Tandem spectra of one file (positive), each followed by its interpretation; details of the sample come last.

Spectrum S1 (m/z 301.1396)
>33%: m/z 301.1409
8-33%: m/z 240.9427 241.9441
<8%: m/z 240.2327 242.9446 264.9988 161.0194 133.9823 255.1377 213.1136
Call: Best ion formula, uncertain: C16H22NaO4+. This ion alone may not settle the call. Retention time: 89.5 min.

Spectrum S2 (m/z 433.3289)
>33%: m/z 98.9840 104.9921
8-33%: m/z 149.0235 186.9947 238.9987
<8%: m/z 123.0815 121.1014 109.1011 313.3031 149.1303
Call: Best ion formula, uncertain: C27H45O4+. This scan alone may not settle the call. Much of the strong signal is not assigned to this ion. Retention time: 89.6 min.

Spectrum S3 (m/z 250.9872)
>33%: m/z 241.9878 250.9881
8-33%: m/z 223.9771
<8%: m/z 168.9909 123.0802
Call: Reads as inorganic or metal-containing ion. Retention time: 89.7 min.

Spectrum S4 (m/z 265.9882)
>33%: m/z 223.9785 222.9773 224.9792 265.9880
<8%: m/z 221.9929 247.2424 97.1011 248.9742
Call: Reads as inorganic or metal-containing ion. Retention time: 89.9 min.

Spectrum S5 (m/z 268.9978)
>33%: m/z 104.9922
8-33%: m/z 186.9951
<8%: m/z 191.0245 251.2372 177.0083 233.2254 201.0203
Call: Reads as salt cluster ion (C6H9O6Na4+). Retention time: 90.0 min.

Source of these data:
Organism: Homo sapiens
Mass spectrometer: LTQ Orbitrap Velos
Preparation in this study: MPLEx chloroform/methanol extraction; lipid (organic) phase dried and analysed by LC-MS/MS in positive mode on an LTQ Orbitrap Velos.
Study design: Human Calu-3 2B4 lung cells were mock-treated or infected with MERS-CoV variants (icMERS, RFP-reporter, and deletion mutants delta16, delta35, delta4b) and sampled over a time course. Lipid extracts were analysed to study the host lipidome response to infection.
Time: 12 hours
Method: lipidomics, positive mode
Treatment: mock infection
Material: Calu-3 2B4 cells
Dataset: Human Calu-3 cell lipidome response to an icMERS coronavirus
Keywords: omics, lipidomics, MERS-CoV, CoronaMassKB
